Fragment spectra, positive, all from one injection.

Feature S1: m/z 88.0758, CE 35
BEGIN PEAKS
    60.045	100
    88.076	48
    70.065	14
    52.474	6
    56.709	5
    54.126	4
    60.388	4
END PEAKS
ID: C4H10NO+; most likely C4H9NO as [M+H]+. No structure assigned. (p = 0.78). Retention 3.5 min.
Ranked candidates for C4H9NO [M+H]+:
N-ethylacetamide, CCNC(C)=O 0.27
Butyramide, CCCC(N)=O 0.08
other 0.65
Peak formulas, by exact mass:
60.045 C2H6NO+ (loss of C2H4)
70.065 C4H8N+ (loss of H2O)
88.076 C4H10NO+ (precursor)

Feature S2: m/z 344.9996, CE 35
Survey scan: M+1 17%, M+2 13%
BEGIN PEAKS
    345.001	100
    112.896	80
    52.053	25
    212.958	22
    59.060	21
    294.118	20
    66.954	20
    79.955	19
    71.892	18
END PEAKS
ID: Likely inorganic or metal-containing ion. (p = 0.65). Retention 3.6 min.

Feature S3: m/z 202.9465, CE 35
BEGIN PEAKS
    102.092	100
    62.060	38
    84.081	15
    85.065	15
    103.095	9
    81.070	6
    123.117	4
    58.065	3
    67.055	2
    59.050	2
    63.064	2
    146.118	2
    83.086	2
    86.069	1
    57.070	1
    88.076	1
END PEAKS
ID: No confident match or formula. The spectrum may be mixed. Retention 3.6 min.

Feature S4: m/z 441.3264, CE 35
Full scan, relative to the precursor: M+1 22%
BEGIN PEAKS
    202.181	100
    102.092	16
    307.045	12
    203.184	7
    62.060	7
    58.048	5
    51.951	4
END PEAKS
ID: Ranked ion formulas (unconfirmed): C23H45N4O2S+ 0.60. Top candidate: [M+H]+ of C23H44N4O2S. Under C23H45N4O2S+: fragments: 202.181 C11H24NO2+, 102.092 C5H12NO+, 62.060 C2H8NO+. Retention 3.5 min.

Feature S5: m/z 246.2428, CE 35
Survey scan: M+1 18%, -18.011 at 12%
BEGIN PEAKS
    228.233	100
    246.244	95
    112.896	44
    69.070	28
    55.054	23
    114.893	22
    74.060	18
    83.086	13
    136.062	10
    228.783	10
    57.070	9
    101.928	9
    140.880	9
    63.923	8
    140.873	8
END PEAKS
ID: C14H32NO2+; most likely C14H31NO2 as [M+H]+. No structure assigned. (p = 0.83). Retention 3.6 min.
Ranked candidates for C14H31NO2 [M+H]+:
12-(2-hydroxyethylamino)dodecan-1-ol, OCCCCCCCCCCCCNCCO 0.16
1-(2-hydroxyethylamino)dodecan-2-ol, CCCCCCCCCCC(O)CNCCO 0.12
other 0.72
Peak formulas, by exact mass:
55.054 C4H7+ (loss of C10H25NO2)
57.070 C4H9+ (loss of C10H23NO2)
69.070 C5H9+ (loss of C9H23NO2)
74.060 C3H8NO+ (loss of C11H24O)
83.086 C6H11+ (loss of C8H21NO2)
228.233 C14H30NO+ (loss of H2O)
246.244 C14H32NO2+ (precursor)

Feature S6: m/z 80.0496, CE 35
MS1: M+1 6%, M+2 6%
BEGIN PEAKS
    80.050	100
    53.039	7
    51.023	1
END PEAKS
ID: The ion is C5H6N+. Possibly formed in the source. (p = 0.99). Retention 3.6 min.
Peak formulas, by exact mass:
51.023 C4H3+ (loss of CH3N)
53.039 C4H5+ (loss of HCN)
80.050 C5H6N+ (precursor)

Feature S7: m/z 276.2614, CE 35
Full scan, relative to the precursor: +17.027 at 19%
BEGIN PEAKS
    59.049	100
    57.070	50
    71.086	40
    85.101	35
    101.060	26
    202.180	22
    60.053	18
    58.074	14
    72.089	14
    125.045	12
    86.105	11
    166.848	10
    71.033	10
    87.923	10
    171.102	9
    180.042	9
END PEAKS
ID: C16H35O3+; most likely C16H34O3 as [M+H]+. No structure assigned. What was isolated is the M+1 isotope of that ion. (p = 0.90). Retention 3.5 min.

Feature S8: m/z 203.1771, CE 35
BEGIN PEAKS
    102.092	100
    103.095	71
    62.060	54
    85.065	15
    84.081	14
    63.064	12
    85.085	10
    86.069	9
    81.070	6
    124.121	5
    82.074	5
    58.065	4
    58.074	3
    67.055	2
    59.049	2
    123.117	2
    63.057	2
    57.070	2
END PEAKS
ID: The ion at 102.092 would be the monomer if this is a proton-bound dimer. By mass alone: 102.092 C5H12NO+, 85.065 C5H9O+, 84.081 C5H10N+, 81.070 C6H9+, 62.060 C2H8NO+. The spectrum may be mixed. Retention 3.5 min.

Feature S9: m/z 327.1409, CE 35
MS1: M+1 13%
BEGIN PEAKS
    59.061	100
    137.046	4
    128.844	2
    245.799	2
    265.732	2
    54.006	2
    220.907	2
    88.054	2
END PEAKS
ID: By mass alone: 59.061 C2H7N2+. Ranked ion formulas (unconfirmed): C12H19N6O5+ 0.21. Retention 3.6 min.

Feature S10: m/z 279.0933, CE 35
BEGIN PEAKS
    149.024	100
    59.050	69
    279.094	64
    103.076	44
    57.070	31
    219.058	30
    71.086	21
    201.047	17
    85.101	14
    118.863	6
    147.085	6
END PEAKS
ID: Best ion formula, uncertain: C18H16OP+. The spectrum may be mixed. Retention 3.4 min.

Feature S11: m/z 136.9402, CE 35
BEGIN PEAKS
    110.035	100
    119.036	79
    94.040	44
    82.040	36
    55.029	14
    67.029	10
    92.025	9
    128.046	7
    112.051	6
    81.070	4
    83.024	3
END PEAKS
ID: Unassigned. The spectrum may be mixed. Retention 3.6 min.

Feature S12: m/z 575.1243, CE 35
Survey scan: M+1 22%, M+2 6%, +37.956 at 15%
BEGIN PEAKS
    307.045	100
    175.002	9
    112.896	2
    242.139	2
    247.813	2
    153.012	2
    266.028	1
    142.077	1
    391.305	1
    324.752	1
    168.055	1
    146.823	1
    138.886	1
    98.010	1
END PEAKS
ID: Best ion formula, uncertain: C20H24KN8O10+. Another ion of the same compound would help confirm this. (p = 0.53). Retention 3.6 min.
Peak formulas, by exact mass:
175.002 C5H4KN4O+

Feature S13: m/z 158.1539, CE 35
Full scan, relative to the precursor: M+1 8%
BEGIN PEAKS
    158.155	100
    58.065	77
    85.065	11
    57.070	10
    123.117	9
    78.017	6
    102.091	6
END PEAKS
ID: [M+H]+ of C9H19NO, probably 2,2,6,6-Tetramethyl-4-piperidinol, CC1(C)CC(O)CC(C)(C)N1. (p = 0.76). Retention 3.5 min.
Ranked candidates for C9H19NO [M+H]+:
2,2,6,6-Tetramethyl-4-piperidinol, CC1(C)CC(O)CC(C)(C)N1 0.76
other 0.24
Peak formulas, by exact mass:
57.070 C4H9+ (loss of C5H11NO)
58.065 C3H8N+ (loss of C6H12O)
85.065 C5H9O+ (loss of C4H11N)
102.091 C5H12NO+ (loss of C4H8)
123.117 C9H15+ (loss of H2O + NH3)
158.155 C9H20NO+ (precursor)

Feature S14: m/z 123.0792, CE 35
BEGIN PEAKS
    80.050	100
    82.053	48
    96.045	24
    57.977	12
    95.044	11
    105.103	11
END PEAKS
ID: By mass alone: 80.050 C5H6N+. The spectrum may be mixed. Retention 3.6 min.

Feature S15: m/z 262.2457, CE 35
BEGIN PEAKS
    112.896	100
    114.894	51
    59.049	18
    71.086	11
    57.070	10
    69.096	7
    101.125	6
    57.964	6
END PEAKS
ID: The ion is C15H33O3+. What was isolated is the M+1 isotope of that ion. The spectrum may be mixed. Retention 3.4 min.

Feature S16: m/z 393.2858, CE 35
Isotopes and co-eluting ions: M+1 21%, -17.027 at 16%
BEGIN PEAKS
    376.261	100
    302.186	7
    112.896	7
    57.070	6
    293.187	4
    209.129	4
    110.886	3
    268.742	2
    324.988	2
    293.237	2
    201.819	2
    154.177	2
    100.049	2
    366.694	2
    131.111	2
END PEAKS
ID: [M+NH4]+ of C21H33N3O3; a weak lead is CC(C)(C)C(=O)Nc1cc(NC(=O)C(C)(C)C)cc(NC(=O)C(C)(C)C)c1 or something close to it. Likely class: Benzene and substituted derivatives. (p = 0.51). Retention 3.5 min.
Ranked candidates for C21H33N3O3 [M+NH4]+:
CC(C)(C)C(=O)Nc1cc(NC(=O)C(C)(C)C)cc(NC(=O)C(C)(C)C)c1 0.36
other 0.64
Peak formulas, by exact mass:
57.070 C4H9+
293.187 C16H25N2O3+ (loss of C5H12N2)
376.261 C21H34N3O3+ (loss of NH3)

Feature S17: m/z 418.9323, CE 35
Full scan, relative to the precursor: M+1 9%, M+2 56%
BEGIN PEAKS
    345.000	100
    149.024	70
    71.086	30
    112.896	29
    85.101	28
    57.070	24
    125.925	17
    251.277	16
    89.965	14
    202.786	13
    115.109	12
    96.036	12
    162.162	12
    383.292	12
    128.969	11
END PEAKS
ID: By mass alone: 85.101 C6H13+, 71.086 C5H11+, 57.070 C4H9+. Retention 3.4 min.

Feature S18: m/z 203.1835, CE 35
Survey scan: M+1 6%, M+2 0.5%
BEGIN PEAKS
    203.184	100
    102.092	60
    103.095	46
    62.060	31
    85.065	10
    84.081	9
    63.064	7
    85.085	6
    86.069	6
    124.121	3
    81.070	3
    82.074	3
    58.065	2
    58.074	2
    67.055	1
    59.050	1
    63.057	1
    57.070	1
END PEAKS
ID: The ion is C11H24NO2+. Likely class: Piperidines. What was isolated is the M+1 isotope of that ion. (p = 0.98). Retention 3.5 min.

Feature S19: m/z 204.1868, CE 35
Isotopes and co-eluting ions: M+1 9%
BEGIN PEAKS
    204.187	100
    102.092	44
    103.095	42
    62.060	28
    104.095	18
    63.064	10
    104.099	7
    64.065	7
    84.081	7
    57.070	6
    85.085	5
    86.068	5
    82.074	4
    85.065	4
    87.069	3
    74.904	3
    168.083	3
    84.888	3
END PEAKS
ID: The ion is C11H24NO2+. What was isolated is the M+2 isotope of that ion. Retention 3.5 min.

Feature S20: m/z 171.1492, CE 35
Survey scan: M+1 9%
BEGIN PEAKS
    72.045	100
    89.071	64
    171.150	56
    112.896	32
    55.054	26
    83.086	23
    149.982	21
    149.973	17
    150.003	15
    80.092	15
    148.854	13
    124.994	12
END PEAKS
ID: Tentatively 3-Cyclohexyl-1,1-dimethylurea, CN(C)C(=O)NC1CCCCC1 (C9H18N2O, [M+H]+). (p = 0.58). Retention 3.7 min.
Ranked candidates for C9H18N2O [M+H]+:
3-Cyclohexyl-1,1-dimethylurea, CN(C)C(=O)NC1CCCCC1 0.58
N,N,4,4,6-pentamethyl-5,6-dihydro-1,3-oxazin-2-amine, CC1CC(C)(C)N=C(N(C)C)O1 0.05
other 0.37
Peak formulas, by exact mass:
55.054 C4H7+ (loss of C5H12N2O)
72.045 C3H6NO+ (loss of C6H13N)
83.086 C6H11+ (loss of C3H8N2O)
89.071 C3H9N2O+ (loss of C6H10)
171.150 C9H19N2O+ (precursor)

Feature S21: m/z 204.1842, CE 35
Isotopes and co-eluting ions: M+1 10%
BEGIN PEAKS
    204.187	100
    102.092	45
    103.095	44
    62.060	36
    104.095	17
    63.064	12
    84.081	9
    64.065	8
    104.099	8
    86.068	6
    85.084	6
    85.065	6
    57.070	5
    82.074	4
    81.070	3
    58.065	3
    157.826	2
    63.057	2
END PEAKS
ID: No confident match or formula. Retention 3.5 min.

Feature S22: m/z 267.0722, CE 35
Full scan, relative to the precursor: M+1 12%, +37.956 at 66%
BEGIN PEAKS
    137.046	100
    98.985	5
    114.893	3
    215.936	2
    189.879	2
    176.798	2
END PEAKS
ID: C10H11N4O5+; most likely C10H10N4O5 as [M+H]+. No structure assigned. (p = 0.79). Retention 3.6 min.
Ranked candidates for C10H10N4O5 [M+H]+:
O=CC(CO)OC(C=O)n1cnc2c(=O)[nH]cnc21 0.15
5'-dehydroinosine, O=CC1OC(n2cnc3c(O)ncnc32)C(O)C1O 0.03
other 0.82
Peak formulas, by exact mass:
137.046 C5H5N4O+ (loss of C5H6O4)

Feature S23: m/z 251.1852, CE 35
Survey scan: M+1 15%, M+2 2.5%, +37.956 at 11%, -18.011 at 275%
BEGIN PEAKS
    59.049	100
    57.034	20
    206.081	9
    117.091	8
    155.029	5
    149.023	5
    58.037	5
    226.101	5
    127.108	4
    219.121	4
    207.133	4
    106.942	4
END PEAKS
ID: [M+H]+ of C12H26O5; a weak lead is Tetrapropylene glycol, CC(O)COC(C)COC(C)COC(C)CO or something close to it. Likely class: Organooxygen compounds. (p = 0.51). Retention 3.4 min.
Ranked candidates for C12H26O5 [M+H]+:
Tetrapropylene glycol, CC(O)COC(C)COC(C)COC(C)CO 0.37
CC(O)COCC(C)OC(C)COCC(C)O 0.07
1-[2-[2-(2-hydroxypropoxy)propoxy]propoxy]propan-2-ol, CC(O)COCC(C)OCC(C)OCC(C)O 0.06
3-[3-[3-(3-hydroxypropoxy)propoxy]propoxy]propan-1-ol, OCCCOCCCOCCCOCCCO 0.04
other 0.46
Peak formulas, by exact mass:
57.034 C3H5O+ (loss of C9H22O4)
59.049 C3H7O+ (loss of C9H20O4)
117.091 C6H13O2+ (loss of C6H14O3)

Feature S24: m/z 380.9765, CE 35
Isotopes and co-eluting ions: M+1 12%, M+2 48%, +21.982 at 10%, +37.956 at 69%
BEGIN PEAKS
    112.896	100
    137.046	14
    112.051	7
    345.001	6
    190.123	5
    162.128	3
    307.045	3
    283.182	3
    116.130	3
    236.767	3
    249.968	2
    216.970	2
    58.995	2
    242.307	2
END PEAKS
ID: By mass alone: 137.046 C5H5N4O+, 112.051 C4H6N3O+. Retention 3.4 min.

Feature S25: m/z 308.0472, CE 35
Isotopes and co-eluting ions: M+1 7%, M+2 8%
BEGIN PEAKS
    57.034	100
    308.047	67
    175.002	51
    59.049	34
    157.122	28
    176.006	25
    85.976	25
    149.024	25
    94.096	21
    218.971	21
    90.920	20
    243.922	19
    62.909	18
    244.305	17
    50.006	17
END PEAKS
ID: By mass alone: 59.049 C3H7O+, 57.034 C3H5O+. Retention 3.4 min.

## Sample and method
Source: Vibrio cholerae
Mass spectrometer: Thermo Fusion Orbitrap
This injection: material: bacterial cells; strain: N16961 background; method: hilic pos; genotype: wild type; sample source: Bacterial origin
Project: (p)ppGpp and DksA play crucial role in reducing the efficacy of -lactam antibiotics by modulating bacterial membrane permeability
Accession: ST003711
